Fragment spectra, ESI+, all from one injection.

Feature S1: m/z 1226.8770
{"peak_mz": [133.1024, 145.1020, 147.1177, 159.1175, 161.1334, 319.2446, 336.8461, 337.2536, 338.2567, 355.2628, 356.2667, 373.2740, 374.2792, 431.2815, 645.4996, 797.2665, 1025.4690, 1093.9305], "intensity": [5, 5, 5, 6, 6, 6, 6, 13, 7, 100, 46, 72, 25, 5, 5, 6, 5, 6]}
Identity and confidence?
Small ions: 161.1334 C12H17+, 159.1175 C12H15+. It comes off at 6.6 min.

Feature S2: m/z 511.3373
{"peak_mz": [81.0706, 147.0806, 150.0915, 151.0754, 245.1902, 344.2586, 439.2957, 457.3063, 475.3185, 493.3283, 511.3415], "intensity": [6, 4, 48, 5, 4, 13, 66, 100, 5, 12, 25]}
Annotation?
Ion C27H47N2O7+, likely [M+H]+ of C27H46N2O7; structure open. Class: Fatty Acyls. It comes off at 6.6 min.
Fragment ions: 81.0706 C6H9+ | 147.0806 C10H11O+ | 150.0915 C9H12NO+ | 151.0754 C9H11O2+ | 245.1902 C17H25O+ | 344.2586 C22H34NO2+ | 439.2957 C27H39N2O3+ | 457.3063 C27H41N2O4+ | 475.3185 C27H43N2O5+ | 493.3283 C27H45N2O6+ | 511.3415 C27H47N2O7+ (precursor)

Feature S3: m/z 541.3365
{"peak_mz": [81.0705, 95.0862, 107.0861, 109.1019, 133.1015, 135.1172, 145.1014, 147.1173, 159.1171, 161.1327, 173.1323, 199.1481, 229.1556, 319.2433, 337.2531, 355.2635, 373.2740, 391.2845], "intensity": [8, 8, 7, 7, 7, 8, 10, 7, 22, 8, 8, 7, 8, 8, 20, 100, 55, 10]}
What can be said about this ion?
Ion C29H49O9+, likely [M+H]+ of C29H48O9; structure open. It comes off at 6.3 min.

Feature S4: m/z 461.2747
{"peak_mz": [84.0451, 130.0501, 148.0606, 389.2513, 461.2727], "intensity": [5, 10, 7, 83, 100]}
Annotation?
Small ions: 130.0501 C5H8NO3+, 84.0451 C4H6NO+. It comes off at 6.1 min.

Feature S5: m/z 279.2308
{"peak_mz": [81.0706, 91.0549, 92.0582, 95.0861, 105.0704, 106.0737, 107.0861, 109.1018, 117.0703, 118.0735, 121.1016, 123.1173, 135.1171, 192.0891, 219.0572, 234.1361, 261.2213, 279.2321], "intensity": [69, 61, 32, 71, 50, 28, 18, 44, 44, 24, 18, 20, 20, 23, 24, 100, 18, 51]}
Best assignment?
Neutral losses: H2O to 261.2213. Small ions: 135.1171 C10H15+, 123.1173 C9H15+, 121.1016 C9H13+, 109.1018 C8H13+, 107.0861 C8H11+, 105.0704 C8H9+, 95.0861 C7H11+, 91.0549 C7H7+, 81.0706 C6H9+. It comes off at 6.4 min.

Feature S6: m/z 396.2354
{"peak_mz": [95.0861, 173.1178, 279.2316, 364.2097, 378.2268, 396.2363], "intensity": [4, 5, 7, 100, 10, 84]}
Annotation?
Ion C19H35NNaO6+, likely [M+Na]+ of C19H35NO6; structure open. It comes off at 6.2 min.
Fragment ions: 95.0861 C7H11+ | 173.1178 C9H17O3+ | 279.2316 C18H31O2+ | 364.2097 C18H31NNaO5+ | 378.2268 C19H33NNaO5+ | 396.2363 C19H35NNaO6+ (precursor)

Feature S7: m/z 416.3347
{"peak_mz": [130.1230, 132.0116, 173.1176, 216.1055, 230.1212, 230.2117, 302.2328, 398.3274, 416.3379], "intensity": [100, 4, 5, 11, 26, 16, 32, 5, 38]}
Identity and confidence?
Tentative composition C23H46NO5+. It comes off at 6.9 min.
Fragment ions: 130.1230 C7H16NO+ | 173.1176 C9H17O3+ | 230.2117 C13H28NO2+ | 302.2328 C16H32NO4+ | 398.3274 C23H44NO4+ | 416.3379 C23H46NO5+ (precursor)

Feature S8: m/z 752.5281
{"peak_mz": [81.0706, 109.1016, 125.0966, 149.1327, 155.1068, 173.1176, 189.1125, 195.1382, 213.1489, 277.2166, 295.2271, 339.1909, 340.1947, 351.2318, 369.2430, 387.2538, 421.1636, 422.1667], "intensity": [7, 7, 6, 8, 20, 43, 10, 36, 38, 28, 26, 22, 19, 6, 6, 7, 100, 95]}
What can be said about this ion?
Small ions: 149.1327 C11H17+, 125.0966 C8H13O+, 109.1016 C8H13+, 81.0706 C6H9+. It comes off at 6.4 min.

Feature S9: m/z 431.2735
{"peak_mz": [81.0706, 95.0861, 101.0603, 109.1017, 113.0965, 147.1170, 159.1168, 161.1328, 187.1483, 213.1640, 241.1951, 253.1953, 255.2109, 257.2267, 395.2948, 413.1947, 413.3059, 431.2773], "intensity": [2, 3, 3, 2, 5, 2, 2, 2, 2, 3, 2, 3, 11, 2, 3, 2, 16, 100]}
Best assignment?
Small ions: 161.1328 C12H17+, 159.1168 C12H15+, 147.1170 C11H15+, 113.0965 C7H13O+, 109.1017 C8H13+, 101.0603 C5H9O2+, 95.0861 C7H11+, 81.0706 C6H9+. It comes off at 6.9 min.

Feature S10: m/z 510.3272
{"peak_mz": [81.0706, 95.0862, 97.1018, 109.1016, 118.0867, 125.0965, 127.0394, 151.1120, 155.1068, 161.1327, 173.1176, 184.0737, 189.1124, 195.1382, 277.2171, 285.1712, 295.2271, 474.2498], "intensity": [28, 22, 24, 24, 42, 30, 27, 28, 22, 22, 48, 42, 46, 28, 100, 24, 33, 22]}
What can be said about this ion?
Candidate ion formulas, none certain: C28H48NO5S+ (score 0.09, explains 96%). Small ions: 173.1176 C9H17O3+, 161.1327 C12H17+, 151.1120 C10H15O+, 127.0394 C6H7O3+, 125.0965 C8H13O+, 118.0867 C5H12NO2+, 109.1016 C8H13+, 97.1018 C7H13+, 95.0862 C7H11+, 81.0706 C6H9+. It comes off at 6.0 min.

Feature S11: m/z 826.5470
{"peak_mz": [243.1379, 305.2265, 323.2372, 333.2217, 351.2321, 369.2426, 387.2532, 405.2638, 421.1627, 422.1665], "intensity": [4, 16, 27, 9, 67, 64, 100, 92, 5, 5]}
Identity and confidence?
Tentatively 3a-7,12-diketo-cholanic-acid, CC(CCC(=O)O)C1CCC2C3C(=O)CC4CC(O)CCC4(C)C3CC(=O)C12C or a related isomer (C24H36O5, [2M+NH4]+). Class: Steroids and steroid derivatives. This ion alone may not settle the call. It comes off at 6.4 min.
Fragment ions: 243.1379 C16H19O2+ | 305.2265 C23H29+ | 323.2372 C23H31O+ | 333.2217 C24H29O+ | 351.2321 C24H31O2+ | 369.2426 C24H33O3+ | 387.2532 C24H35O4+ | 405.2638 C24H37O5+

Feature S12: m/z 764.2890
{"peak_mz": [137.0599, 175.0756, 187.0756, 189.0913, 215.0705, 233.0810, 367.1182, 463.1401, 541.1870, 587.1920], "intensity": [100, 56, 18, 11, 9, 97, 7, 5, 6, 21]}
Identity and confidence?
Tentatively Bis-5,5-nortrachelogenin, COc1cc(CC2(O)C(=O)OCC2Cc2cc(OC)c(O)c(-c3cc(CC4COC(=O)C4(O)Cc4ccc(O)c(OC)c4)cc(OC)c3O)c2)ccc1O or a related isomer (C40H42O14, [M+NH4]+). Class: Furanoid lignans. It comes off at 6.0 min.
Fragment ions: 137.0599 C8H9O2+ | 175.0756 C11H11O2+ | 187.0756 C12H11O2+ | 189.0913 C12H13O2+ | 215.0705 C13H11O3+ | 233.0810 C13H13O4+ | 367.1182 C21H19O6+ | 463.1401 C26H23O8+ | 541.1870 C32H29O8+ | 587.1920 C33H31O10+

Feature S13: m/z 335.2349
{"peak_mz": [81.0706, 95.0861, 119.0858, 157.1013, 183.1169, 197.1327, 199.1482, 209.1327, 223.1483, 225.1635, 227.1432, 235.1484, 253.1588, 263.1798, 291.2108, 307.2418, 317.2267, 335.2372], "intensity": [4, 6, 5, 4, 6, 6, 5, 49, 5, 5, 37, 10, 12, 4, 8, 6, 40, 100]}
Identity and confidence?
Tentative composition C24H31O+. It comes off at 6.8 min.
Fragment ions: 81.0706 C6H9+ | 95.0861 C7H11+ | 119.0858 C9H11+ | 157.1013 C12H13+ | 183.1169 C14H15+ | 197.1327 C15H17+ | 199.1482 C15H19+ | 209.1327 C16H17+ | 223.1483 C17H19+ | 225.1635 C17H21+ | 227.1432 C16H19O+ | 235.1484 C18H19+ | 253.1588 C18H21O+ | 263.1798 C20H23+ | 291.2108 C22H27+ | 307.2418 C23H31+ | 317.2267 C24H29+ | 335.2372 C24H31O+ (precursor)

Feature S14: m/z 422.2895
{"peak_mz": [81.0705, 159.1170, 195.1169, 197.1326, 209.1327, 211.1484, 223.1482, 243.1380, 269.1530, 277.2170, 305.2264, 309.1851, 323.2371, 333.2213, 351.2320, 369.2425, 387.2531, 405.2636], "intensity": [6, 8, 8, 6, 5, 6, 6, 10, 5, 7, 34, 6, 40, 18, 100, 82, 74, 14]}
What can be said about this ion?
Tentatively 3a-7,12-diketo-cholanic-acid, CC(CCC(=O)O)C1CCC2C3C(=O)CC4CC(O)CCC4(C)C3CC(=O)C12C or a related isomer (C24H36O5, [M+NH4]+). Class: Steroids and steroid derivatives. It comes off at 6.4 min.
Ranked candidates for C24H36O5 [M+NH4]+: 3a-7,12-diketo-cholanic-acid, CC(CCC(=O)O)C1CCC2C3C(=O)CC4CC(O)CCC4(C)C3CC(=O)C12C, p=33% | 3alpha-Hydroxy-1,7-dioxo-5beta-cholan-24-oic Acid, CC(CCC(=O)O)C1CCC2C3C(=O)CC4CC(O)CC(=O)C4(C)C3CCC12C, p=5% | CC(CCC(=O)O)C1CCC2C3CC(=O)C4CC(=O)CCC4(C)C3CC(O)C12C, p=3% | not listed, p=59%
Fragment ions: 81.0705 C6H9+ | 159.1170 C12H15+ | 195.1169 C15H15+ | 197.1326 C15H17+ | 209.1327 C16H17+ | 211.1484 C16H19+ | 223.1482 C17H19+ | 277.2170 C18H29O2+ | 305.2264 C23H29+ | 309.1851 C21H25O2+ | 323.2371 C23H31O+ | 333.2213 C24H29O+ | 351.2320 C24H31O2+ | 369.2425 C24H33O3+ | 387.2531 C24H35O4+ | 405.2636 C24H37O5+

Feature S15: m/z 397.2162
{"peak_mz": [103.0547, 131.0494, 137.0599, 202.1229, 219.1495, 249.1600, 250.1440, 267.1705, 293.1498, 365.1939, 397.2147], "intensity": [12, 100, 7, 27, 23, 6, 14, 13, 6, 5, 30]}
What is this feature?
Candidate ion formulas, none certain: C20H33N2O4S+ (score 0.48, explains 81%). Small ions: 103.0547 C8H7+. It comes off at 6.0 min.

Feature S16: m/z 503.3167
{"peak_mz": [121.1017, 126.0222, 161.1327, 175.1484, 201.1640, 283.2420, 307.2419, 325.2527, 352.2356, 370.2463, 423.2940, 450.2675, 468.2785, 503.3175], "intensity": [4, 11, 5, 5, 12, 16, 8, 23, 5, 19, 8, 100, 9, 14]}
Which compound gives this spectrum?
[M+NH4]+ of C25H43NO6S; best candidate, uncertain: CC(CC(=O)NCCS(=O)(=O)O)C1CCC2C3C(O)CC4CC(O)CCC4(C)C3CCC12C. Class: Steroids and steroid derivatives. It comes off at 6.0 min.
Ranked candidates for C25H43NO6S [M+NH4]+: CC(CC(=O)NCCS(=O)(=O)O)C1CCC2C3C(O)CC4CC(O)CCC4(C)C3CCC12C, p=60% | CC(CC(=O)NCCS(=O)(=O)O)C1CCC2C1C(C)CC1C2C(O)CC2CC(O)CCC21C, p=8% | not listed, p=32%
Fragment ions: 121.1017 C9H13+ | 126.0222 C2H8NO3S+ | 161.1327 C12H17+ | 175.1484 C13H19+ | 201.1640 C15H21+ | 325.2527 C23H33O+ | 450.2675 C25H40NO4S+ | 468.2785 C25H42NO5S+ | 503.3175 C25H47N2O6S+ (precursor)

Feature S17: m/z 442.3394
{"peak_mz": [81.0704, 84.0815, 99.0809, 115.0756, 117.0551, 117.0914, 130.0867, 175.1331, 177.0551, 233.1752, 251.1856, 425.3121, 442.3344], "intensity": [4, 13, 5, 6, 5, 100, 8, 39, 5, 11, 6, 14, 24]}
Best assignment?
Likely PPG (7), CC(O)COC(C)COC(C)COC(C)COC(C)COC(C)COC(C)CO (C21H44O8, [M+NH4]+). Class: Organooxygen compounds. It comes off at 5.9 min.
Ranked candidates for C21H44O8 [M+NH4]+: PPG (7), CC(O)COC(C)COC(C)COC(C)COC(C)COC(C)COC(C)CO, p=72% | CC(O)COCC(C)OCC(C)OCC(C)OCC(C)OCC(C)OCC(C)O, p=4% | not listed, p=24%
Fragment ions: 81.0704 C6H9+ | 99.0809 C6H11O+ | 115.0756 C6H11O2+ | 117.0551 C5H9O3+ | 117.0914 C6H13O2+ | 175.1331 C9H19O3+ | 233.1752 C12H25O4+ | 251.1856 C12H27O5+ | 425.3121 C21H45O8+ | 442.3344 C21H48NO8+ (precursor)

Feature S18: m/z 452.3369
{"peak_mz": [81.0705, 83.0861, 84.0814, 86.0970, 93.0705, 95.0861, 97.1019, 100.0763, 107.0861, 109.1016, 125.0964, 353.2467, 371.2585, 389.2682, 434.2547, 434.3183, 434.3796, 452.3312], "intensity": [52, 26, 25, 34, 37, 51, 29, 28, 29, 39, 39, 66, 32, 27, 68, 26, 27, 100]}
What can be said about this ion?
Tentative composition C26H46NO5+. It comes off at 6.9 min.
Fragment ions: 81.0705 C6H9+ | 83.0861 C6H11+ | 84.0814 C5H10N+ | 86.0970 C5H12N+ | 93.0705 C7H9+ | 95.0861 C7H11+ | 97.1019 C7H13+ | 100.0763 C5H10NO+ | 107.0861 C8H11+ | 109.1016 C8H13+ | 125.0964 C8H13O+ | 353.2467 C24H33O2+ | 371.2585 C24H35O3+ | 389.2682 C24H37O4+

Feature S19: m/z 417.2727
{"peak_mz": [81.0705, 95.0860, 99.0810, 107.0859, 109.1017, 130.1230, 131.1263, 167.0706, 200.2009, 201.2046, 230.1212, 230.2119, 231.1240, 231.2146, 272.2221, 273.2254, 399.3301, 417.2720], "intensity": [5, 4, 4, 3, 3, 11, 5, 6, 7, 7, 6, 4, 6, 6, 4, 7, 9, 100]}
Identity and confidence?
Small ions: 130.1230 C7H16NO+, 109.1017 C8H13+, 107.0859 C8H11+, 99.0810 C6H11O+, 95.0860 C7H11+, 81.0705 C6H9+. It comes off at 6.6 min.

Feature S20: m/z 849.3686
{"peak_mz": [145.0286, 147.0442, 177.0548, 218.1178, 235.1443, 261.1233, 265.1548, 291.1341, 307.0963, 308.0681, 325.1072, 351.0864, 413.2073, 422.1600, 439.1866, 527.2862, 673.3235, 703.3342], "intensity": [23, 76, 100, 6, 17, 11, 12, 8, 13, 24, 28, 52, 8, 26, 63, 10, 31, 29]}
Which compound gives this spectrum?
Ion C47H53N4O11+, likely [M+H]+ of C47H52N4O11; structure open. It comes off at 6.5 min.
Fragment ions: 145.0286 C9H5O2+ | 147.0442 C9H7O2+ | 177.0548 C10H9O3+ | 218.1178 C13H16NO2+ | 235.1443 C13H19N2O2+ | 261.1233 C14H17N2O3+ | 265.1548 C14H21N2O3+ | 291.1341 C15H19N2O4+ | 307.0963 C19H15O4+ | 308.0681 C16H10N3O4+ | 325.1072 C19H17O5+ | 351.0864 C20H15O6+ | 413.2073 C23H29N2O5+ | 422.1600 C24H24NO6+ | 439.1866 C24H27N2O6+ | 673.3235 C37H45N4O8+ | 703.3342 C38H47N4O9+

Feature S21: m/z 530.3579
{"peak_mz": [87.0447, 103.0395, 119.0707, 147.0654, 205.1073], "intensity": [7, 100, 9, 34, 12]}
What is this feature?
Candidate ion formulas, none certain: C26H54NNaO6P+ (score 0.43, explains 97%). Small ions: 119.0707 C5H11O3+, 103.0395 C4H7O3+, 87.0447 C4H7O2+. It comes off at 5.9 min.

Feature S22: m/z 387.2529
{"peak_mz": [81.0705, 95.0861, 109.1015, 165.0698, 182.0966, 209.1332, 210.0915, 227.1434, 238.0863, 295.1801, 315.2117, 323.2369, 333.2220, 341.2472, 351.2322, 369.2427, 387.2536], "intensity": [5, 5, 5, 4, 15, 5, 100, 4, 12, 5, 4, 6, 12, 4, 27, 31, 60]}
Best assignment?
The ion is C24H35O4+. It comes off at 6.6 min.

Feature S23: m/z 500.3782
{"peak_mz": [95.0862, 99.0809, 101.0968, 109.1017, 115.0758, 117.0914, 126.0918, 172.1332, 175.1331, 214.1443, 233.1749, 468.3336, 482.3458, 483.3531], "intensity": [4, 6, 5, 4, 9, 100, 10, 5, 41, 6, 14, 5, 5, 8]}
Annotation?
Likely PPG (8), CC(O)COC(C)COC(C)COC(C)COC(C)COC(C)COC(C)COC(C)CO (C24H50O9, [M+NH4]+). Class: Organooxygen compounds. It comes off at 6.5 min.
Ranked candidates for C24H50O9 [M+NH4]+: PPG (8), CC(O)COC(C)COC(C)COC(C)COC(C)COC(C)COC(C)COC(C)CO, p=73% | OCCCOCCCOCCCOCCCOCCCOCCCOCCCOCCCO, p=5% | CC(O)COC(C)COC(C)COC(C)COCC(C)OCC(C)OCC(C)OCC(C)O, p=4% | not listed, p=18%
Fragment ions: 95.0862 C7H11+ | 99.0809 C6H11O+ | 101.0968 C6H13O+ | 109.1017 C8H13+ | 115.0758 C6H11O2+ | 117.0914 C6H13O2+ | 172.1332 C9H18NO2+ | 175.1331 C9H19O3+ | 214.1443 C11H20NO3+ | 233.1749 C12H25O4+ | 483.3531 C24H51O9+

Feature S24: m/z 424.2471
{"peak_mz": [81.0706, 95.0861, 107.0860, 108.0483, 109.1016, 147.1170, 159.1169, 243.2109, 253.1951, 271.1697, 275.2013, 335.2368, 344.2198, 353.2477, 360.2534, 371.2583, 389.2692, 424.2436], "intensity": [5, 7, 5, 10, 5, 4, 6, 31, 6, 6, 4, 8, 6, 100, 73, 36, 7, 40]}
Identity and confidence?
Small ions: 159.1169 C12H15+, 95.0861 C7H11+. It comes off at 6.7 min.

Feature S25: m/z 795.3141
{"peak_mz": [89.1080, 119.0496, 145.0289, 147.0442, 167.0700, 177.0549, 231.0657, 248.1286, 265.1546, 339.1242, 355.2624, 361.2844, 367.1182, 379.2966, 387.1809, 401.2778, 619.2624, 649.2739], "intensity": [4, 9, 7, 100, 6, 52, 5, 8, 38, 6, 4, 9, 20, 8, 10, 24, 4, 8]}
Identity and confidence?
Tentative composition C44H47N2O12+. It comes off at 6.7 min.
Fragment ions: 89.1080 C4H13N2+ | 119.0496 C8H7O+ | 145.0289 C9H5O2+ | 147.0442 C9H7O2+ | 167.0700 C9H11O3+ | 177.0549 C10H9O3+ | 231.0657 C13H11O4+ | 248.1286 C14H18NO3+ | 265.1546 C14H21N2O3+ | 339.1242 C20H19O5+ | 355.2624 C24H35O2+ | 367.1182 C21H19O6+ | 387.1809 C22H27O6+ | 619.2624 C41H35N2O4+

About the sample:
Source: Mus musculus
Acquired on: Q Exactive
Study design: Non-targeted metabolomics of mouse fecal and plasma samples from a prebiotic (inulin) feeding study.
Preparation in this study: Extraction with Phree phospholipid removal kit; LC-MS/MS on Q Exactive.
Material: feces
Extract: Phree phospholipid removal kit
Treatment: inulin prebiotic
Data set: Plasma and Fecal Samples
Tags: metabolomics, plasma
Repository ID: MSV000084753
